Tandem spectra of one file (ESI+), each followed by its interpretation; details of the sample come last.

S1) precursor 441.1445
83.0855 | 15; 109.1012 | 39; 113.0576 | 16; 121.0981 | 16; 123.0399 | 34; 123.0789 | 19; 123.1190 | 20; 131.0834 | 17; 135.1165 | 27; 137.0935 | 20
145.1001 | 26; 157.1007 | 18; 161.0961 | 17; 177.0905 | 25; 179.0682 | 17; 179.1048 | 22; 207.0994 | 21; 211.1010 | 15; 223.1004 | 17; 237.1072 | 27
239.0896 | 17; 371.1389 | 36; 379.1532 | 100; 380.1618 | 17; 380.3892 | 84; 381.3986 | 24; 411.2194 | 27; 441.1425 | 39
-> Small ions: 157.1007 C12H13+, 145.1001 C11H13+, 135.1165 C10H15+, 109.1012 C8H13+, 83.0855 C6H11+. No formula scored well. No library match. tR 5.9 min.

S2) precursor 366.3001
95.0856 | 4; 98.0602 | 3; 138.0184 | 17; 138.0901 | 6 C8H12NO+; 234.1131 | 5; 242.1024 | 4; 291.1024 | 7; 306.2792 | 100 C20H36NO+; 307.2828 | 18; 335.1641 | 7
-> Ion C22H40NO3+, likely [M+H]+ of C22H39NO3; structure open. tR 5.9 min.
Ranked candidates for C22H39NO3 [M+H]+: CCCCCC=CCC=CCCCCCCCC(=O)NCCOC(C)=O (in silico), p=16%; something else, p=84%

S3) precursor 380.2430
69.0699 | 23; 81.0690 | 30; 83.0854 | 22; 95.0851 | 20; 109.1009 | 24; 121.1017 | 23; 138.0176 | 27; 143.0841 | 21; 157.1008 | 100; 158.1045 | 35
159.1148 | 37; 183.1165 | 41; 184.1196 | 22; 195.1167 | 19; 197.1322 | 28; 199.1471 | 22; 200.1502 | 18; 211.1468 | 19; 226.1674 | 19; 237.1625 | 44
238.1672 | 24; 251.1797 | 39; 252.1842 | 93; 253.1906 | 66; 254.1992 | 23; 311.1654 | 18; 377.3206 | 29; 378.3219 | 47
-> Ion formula probably C21H34NO5+. tR 5.9 min.

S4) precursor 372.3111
60.0447 | 8 C2H6NO+; 61.0474 | 4; 81.0701 | 9 C6H9+; 85.1032 | 10; 88.0399 | 20 C3H6NO2+; 95.0839 | 15; 97.0618 | 6; 99.0764 | 5; 106.0497 | 100 C3H8NO3+; 107.0537 | 6
109.1009 | 16 C8H13+; 111.0443 | 4 C6H7O2+; 123.0411 | 4; 123.1145 | 5; 166.0856 | 4 C9H12NO2+; 193.1134 | 4; 195.1169 | 4; 209.0798 | 8; 215.1430 | 4; 232.1071 | 4
233.1329 | 5; 247.1508 | 5; 249.1684 | 5; 250.1728 | 9; 255.1211 | 10; 280.3047 | 4; 308.2904 | 4; 354.3025 | 9
-> The ion is C21H42NO4+. This scan alone may not settle the call. tR 5.9 min.

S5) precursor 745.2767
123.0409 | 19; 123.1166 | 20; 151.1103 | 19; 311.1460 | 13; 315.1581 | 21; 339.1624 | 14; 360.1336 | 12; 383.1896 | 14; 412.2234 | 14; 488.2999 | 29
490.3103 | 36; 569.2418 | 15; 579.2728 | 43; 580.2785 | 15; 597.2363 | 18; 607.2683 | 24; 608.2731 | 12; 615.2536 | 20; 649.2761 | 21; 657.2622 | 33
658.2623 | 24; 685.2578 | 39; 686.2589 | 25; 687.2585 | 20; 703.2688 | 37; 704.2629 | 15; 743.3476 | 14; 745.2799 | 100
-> Mass differences fit C6H8O6 to 569.2418. Small ions: 123.1166 C9H15+. No formula scored well. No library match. tR 6.0 min.

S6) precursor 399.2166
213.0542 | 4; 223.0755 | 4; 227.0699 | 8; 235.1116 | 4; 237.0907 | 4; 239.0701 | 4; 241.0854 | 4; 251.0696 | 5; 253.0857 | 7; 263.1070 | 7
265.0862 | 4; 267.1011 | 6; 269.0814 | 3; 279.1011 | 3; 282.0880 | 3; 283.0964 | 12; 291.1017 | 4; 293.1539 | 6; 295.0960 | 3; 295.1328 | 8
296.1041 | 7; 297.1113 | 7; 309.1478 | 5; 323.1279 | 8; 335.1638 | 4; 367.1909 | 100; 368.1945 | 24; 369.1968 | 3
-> The ion is C24H31O5+. tR 6.0 min.

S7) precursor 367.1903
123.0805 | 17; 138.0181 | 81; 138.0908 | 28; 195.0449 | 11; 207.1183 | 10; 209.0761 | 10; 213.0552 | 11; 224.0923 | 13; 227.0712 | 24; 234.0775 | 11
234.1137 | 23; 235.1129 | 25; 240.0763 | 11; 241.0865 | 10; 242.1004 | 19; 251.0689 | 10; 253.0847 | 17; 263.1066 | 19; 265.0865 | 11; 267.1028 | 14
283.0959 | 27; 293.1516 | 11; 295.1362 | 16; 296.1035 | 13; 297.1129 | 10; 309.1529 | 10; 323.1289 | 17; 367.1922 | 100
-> Small ions: 138.0908 C8H12NO+, 123.0805 C8H11O+. No formula scored well. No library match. tR 6.0 min.

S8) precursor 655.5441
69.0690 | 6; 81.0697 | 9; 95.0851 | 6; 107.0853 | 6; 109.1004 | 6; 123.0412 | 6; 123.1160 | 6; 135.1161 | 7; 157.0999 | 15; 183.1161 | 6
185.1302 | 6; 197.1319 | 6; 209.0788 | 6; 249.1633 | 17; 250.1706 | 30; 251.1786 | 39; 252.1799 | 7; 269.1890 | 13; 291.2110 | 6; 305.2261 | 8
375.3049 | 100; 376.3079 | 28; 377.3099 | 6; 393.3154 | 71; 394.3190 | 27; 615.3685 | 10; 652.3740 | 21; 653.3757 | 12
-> Small ions: 157.0999 C12H13+, 135.1161 C10H15+, 123.1160 C9H15+, 109.1004 C8H13+, 107.0853 C8H11+, 95.0851 C7H11+, 81.0697 C6H9+, 69.0690 C5H9+. No formula scored well. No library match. tR 6.1 min.

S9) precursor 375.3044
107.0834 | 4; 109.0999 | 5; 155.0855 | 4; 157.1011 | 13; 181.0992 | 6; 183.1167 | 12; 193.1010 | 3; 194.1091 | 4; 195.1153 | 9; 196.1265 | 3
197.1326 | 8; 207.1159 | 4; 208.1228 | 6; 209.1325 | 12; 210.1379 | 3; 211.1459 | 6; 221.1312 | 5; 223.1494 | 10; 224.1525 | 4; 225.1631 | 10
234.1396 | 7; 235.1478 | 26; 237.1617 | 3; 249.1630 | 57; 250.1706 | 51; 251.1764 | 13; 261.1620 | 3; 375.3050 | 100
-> Formula candidates: C28H39+, score 0.85. Assuming C28H39+: main product ions: 261.1620 C20H21+, 249.1630 C19H21+, 237.1617 C18H21+, 235.1478 C18H19+, 225.1631 C17H21+, 221.1312 C17H17+, 209.1325 C16H17+, 207.1159 C16H15+, 197.1326 C15H17+, 195.1153 C15H15+, 193.1010 C15H13+, 183.1167 C14H15+, 157.1011 C12H13+, 155.0855 C12H11+, 109.0999 C8H13+. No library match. tR 6.1 min.

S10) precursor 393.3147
69.0696 | 8 C5H9+; 83.0854 | 6 C6H11+; 109.1012 | 7 C8H13+; 157.1003 | 18 C12H13+; 181.0044 | 10; 183.0015 | 5; 183.1171 | 8; 193.0998 | 5 C15H13+; 195.1173 | 8; 197.1328 | 9
207.1157 | 6 C16H15+; 208.9998 | 6; 209.1312 | 11 C16H17+; 211.1476 | 8 C16H19+; 223.1482 | 14 C17H19+; 225.1617 | 8; 234.1404 | 8; 235.1472 | 27 C18H19+; 249.1633 | 56 C19H21+; 250.1707 | 49 C19H22+•
251.1774 | 17 C19H23+; 259.0542 | 5; 303.1142 | 13; 305.1118 | 5; 306.1017 | 15; 331.1091 | 6; 375.3051 | 100; 376.3076 | 29
-> The ion is C28H41O+. tR 6.1 min.

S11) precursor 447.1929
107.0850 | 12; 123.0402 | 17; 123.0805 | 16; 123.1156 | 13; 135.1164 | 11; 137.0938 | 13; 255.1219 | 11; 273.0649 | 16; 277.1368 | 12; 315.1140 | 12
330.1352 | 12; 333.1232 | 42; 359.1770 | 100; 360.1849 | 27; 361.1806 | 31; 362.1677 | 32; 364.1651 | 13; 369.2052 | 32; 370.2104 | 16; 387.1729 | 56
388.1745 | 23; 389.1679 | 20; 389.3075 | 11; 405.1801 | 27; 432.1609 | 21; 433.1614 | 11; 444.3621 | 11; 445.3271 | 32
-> Mass differences fit C2H2O to 405.1801. Small ions: 135.1164 C10H15+, 123.1156 C9H15+, 123.0805 C8H11O+, 107.0850 C8H11+. No formula scored well. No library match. tR 6.1 min.

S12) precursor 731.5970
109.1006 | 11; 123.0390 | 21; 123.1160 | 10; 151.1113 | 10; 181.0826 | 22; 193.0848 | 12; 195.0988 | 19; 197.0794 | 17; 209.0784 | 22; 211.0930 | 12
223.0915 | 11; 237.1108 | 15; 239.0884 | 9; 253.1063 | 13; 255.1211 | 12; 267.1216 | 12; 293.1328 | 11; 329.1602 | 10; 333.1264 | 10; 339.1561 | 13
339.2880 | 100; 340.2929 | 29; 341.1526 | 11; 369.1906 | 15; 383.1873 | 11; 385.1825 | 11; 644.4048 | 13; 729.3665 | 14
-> Small ions: 151.1113 C10H15O+, 123.1160 C9H15+, 109.1006 C8H13+. No formula scored well. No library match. tR 6.1 min.

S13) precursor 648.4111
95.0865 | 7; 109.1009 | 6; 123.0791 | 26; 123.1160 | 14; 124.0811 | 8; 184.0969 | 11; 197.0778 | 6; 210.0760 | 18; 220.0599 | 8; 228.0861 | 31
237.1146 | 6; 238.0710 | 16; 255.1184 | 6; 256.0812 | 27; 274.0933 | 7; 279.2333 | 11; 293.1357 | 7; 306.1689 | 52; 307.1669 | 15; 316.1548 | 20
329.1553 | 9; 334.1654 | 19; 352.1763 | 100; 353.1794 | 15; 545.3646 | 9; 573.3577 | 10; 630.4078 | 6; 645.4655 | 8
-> Small ions: 123.1160 C9H15+, 109.1009 C8H13+. No formula scored well. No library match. tR 6.1 min.

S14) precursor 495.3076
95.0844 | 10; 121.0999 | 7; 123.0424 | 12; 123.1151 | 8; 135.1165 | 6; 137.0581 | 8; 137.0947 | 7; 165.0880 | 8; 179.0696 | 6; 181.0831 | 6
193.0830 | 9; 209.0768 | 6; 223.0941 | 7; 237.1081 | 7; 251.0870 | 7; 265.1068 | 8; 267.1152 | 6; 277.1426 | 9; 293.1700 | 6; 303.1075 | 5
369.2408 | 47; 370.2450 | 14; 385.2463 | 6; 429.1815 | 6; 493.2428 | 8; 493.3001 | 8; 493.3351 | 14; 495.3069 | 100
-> Small ions: 135.1165 C10H15+, 95.0844 C7H11+. No formula scored well. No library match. tR 6.1 min.

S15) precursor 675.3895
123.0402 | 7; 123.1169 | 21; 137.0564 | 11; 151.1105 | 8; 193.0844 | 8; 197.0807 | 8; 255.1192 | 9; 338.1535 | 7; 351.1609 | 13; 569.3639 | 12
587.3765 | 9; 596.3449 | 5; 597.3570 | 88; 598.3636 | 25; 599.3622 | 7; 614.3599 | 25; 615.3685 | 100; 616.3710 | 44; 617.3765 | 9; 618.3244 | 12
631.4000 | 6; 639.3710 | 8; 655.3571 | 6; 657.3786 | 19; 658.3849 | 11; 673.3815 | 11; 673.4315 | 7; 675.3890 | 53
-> Mass differences fit H2O to 657.3786. Small ions: 123.1169 C9H15+. No formula scored well. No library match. tR 6.1 min.

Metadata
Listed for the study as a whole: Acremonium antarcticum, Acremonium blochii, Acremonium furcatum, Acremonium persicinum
Instrument: impact HD
Preparation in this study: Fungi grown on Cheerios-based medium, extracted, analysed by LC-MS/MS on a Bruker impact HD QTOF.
This injection: method: LC-MS/MS, Bruker impact HD; medium: Cheerios-based medium
Project: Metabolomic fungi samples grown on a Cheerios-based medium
